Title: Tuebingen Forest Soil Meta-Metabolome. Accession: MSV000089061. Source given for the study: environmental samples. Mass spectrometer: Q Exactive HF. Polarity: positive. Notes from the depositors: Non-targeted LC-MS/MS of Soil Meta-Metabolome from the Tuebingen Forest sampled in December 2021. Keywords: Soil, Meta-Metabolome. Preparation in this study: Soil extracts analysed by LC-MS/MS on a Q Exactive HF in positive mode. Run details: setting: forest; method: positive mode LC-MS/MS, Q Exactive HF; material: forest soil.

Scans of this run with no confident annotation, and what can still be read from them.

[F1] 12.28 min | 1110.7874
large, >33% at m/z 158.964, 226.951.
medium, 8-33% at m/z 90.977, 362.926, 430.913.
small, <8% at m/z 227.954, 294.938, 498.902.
Probably not a sample metabolite as such: salt cluster ion, C16H12O28F6Na15+. Estimated probability 0.89.

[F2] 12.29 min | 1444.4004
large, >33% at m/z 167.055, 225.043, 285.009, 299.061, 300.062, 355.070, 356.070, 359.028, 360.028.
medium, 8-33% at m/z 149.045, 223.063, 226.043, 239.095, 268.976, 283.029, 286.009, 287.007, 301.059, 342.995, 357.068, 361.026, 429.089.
Likely siloxane background ion. Estimated probability 0.95.

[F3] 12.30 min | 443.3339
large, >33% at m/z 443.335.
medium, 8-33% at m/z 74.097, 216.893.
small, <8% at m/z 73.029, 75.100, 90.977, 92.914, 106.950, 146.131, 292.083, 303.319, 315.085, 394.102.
Tentative composition C23H48NaO6+. A better scan would help confirm this.

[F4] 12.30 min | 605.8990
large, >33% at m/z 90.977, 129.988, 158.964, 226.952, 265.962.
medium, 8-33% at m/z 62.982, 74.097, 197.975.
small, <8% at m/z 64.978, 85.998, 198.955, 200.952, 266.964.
Likely inorganic or metal-containing ion. Estimated probability 0.80.

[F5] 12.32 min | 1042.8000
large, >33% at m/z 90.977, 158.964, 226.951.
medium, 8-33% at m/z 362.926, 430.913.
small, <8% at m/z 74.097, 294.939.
Probably not a sample metabolite as such: salt cluster ion, C15H11O26F6Na14+. Estimated probability 0.90.

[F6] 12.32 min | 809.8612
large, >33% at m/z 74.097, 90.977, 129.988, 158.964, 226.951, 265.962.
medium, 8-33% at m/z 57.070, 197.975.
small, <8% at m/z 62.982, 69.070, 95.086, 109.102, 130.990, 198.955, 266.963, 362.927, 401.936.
Fragments with one fitting formula: 74.097 C4H12N+, 57.070 C4H9+. No formula scored well. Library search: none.

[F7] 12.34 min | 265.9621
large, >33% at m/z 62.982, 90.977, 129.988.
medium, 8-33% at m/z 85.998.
Likely inorganic or metal-containing ion. Estimated probability 0.80.

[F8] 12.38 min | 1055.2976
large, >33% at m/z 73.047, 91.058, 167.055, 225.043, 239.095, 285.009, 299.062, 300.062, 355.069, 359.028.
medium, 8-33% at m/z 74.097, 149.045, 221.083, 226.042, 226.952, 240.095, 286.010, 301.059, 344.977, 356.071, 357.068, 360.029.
Likely siloxane background ion. Estimated probability 0.95.

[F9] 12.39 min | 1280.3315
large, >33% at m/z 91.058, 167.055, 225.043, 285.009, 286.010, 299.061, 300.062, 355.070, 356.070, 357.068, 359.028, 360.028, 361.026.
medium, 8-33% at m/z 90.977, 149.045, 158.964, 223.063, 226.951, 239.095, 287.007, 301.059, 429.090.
Likely siloxane background ion. Estimated probability 0.95.

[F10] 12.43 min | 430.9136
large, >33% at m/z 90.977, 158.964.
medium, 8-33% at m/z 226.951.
Probably not a sample metabolite as such: salt cluster ion, C6H6O12Na7+. Estimated probability 0.84.

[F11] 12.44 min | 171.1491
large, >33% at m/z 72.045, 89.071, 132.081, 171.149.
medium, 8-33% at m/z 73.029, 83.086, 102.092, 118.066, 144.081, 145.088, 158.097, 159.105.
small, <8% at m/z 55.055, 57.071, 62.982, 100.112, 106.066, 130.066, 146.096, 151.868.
Ion C9H19N2O+, likely [M+H]+ of C9H18N2O; structure open. Estimated probability 0.81.
Annotated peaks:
  55.055: C4H7+
  57.071: C4H9+
  72.045: C3H6NO+ loss of C6H13N
  83.086: C6H11+ loss of C3H8N2O
  89.071: C3H9N2O+ loss of C6H10
  100.112: C6H14N+ loss of C3H5NO
  102.092: C5H12NO+ loss of C4H7N
  171.149: C9H19N2O+ precursor
Possible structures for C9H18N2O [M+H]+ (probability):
  3-Cyclohexyl-1,1-dimethylurea, CN(C)C(=O)NC1CCCCC1, p=0.16
  not listed, p=0.84

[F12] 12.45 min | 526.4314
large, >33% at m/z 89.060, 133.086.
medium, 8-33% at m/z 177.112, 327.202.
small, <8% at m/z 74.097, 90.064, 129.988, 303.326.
Tentative composition C27H60NO8+. Estimated probability 0.62.
Annotated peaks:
  327.202: C14H31O8+
Possible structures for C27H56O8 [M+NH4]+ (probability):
  CCCCCCCCCCCCCOCCOCCOCCOCCOCCOCCOCCO, p=0.24
  CC(C)CCCCCCCCCCOCCOCCOCCOCCOCCOCCOCCO, p=0.03
  CCCCCCCCCCCC(C)OCCOCCOCCOCCOCCOCCOCCO (in silico), p=0.03
  not listed, p=0.70

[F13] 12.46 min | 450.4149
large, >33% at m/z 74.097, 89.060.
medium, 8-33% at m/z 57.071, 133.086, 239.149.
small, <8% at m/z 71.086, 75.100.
Tentative composition C25H56NO5+. Estimated probability 0.66.
Annotated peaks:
  57.071: C4H9+
  71.086: C5H11+

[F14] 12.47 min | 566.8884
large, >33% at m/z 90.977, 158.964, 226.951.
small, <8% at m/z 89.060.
Likely inorganic or metal-containing ion. Estimated probability 0.80.

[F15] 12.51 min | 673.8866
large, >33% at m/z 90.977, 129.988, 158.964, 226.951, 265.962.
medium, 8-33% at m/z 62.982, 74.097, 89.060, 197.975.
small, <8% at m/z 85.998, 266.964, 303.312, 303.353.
Likely inorganic or metal-containing ion. Estimated probability 0.80.
